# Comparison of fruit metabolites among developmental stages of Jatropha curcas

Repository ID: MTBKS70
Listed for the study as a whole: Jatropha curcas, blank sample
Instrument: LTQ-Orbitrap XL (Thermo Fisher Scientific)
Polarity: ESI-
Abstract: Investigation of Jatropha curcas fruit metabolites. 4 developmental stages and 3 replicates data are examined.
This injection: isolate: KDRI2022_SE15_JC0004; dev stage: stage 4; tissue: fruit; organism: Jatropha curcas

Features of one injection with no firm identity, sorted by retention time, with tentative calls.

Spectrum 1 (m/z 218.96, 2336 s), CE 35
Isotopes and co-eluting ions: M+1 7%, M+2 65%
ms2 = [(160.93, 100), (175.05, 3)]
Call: Ion formula probably C8H5Cl2O3-.

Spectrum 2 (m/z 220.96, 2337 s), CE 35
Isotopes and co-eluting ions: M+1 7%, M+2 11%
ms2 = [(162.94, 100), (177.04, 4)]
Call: Ion formula probably C8H5Cl2O3-. What was isolated is the M+2 isotope of that ion.

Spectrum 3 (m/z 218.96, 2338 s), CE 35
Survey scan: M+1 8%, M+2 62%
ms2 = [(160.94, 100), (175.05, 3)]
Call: Ion formula probably C8H5Cl2O3-.

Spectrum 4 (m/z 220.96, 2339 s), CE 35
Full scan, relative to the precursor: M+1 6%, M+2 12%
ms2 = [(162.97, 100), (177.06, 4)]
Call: Likely inorganic or metal-containing ion. Confidence 0.80.

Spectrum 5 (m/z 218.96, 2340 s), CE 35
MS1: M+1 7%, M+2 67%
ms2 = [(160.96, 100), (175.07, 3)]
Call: Composition C8H5Cl2O3-; not identified further. A better scan would help confirm this.

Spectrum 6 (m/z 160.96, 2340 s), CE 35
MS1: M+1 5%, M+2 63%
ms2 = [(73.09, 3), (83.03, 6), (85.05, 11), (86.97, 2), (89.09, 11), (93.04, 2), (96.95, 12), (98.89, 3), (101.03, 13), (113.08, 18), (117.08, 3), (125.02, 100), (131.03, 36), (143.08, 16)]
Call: Ion formula probably C6H3Cl2O-. May be an in-source fragment.

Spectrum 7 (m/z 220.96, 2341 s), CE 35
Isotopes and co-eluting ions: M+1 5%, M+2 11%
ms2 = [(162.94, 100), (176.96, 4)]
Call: Ion formula probably C8H5Cl2O3-. What was isolated is the M+2 isotope of that ion.

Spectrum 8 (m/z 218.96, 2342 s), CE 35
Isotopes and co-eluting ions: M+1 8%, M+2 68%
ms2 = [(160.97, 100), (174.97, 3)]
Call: Ion formula probably C8H5Cl2O3-.

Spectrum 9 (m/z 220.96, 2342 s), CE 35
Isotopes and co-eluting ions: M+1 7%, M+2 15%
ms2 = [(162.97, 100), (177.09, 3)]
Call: Composition C8H5Cl2O3-; not identified further. What was isolated is the M+2 isotope of that ion.

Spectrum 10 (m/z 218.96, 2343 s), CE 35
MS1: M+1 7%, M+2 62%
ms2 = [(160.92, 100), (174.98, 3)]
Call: Composition C8H5Cl2O3-; not identified further. A better scan would help confirm this.

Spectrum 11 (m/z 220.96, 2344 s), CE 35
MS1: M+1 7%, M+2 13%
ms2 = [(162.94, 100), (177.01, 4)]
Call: Composition C8H5Cl2O3-; not identified further. What was isolated is the M+2 isotope of that ion.

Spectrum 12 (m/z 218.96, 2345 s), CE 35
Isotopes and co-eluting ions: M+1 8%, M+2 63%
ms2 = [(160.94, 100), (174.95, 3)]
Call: Ion formula probably C8H5Cl2O3-. A better scan would help confirm this.

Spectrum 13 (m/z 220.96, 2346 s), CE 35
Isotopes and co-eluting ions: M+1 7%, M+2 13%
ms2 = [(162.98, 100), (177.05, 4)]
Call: Ion formula probably C8H5Cl2O3-. What was isolated is the M+2 isotope of that ion.

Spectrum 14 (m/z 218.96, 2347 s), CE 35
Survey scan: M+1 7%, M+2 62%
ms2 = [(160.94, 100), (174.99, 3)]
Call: Ion formula probably C8H5Cl2O3-.

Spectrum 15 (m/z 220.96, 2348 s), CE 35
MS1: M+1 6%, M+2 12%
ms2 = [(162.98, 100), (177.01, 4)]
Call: Ion formula probably C8H5Cl2O3-. What was isolated is the M+2 isotope of that ion.

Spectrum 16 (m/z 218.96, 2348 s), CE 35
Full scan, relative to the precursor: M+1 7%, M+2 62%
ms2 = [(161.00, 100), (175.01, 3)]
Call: Ion formula probably C8H5Cl2O3-. A better scan would help confirm this.

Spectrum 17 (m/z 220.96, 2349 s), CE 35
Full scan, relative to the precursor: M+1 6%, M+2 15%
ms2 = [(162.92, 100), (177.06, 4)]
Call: Composition C8H5Cl2O3-; not identified further. What was isolated is the M+2 isotope of that ion.

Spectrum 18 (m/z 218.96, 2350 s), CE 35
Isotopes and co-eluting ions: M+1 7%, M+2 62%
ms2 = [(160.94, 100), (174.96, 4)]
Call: Composition C8H5Cl2O3-; not identified further. A better scan would help confirm this.

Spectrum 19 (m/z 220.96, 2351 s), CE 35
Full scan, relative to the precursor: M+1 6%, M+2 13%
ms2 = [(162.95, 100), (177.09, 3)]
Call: Composition C8H5Cl2O3-; not identified further. What was isolated is the M+2 isotope of that ion.
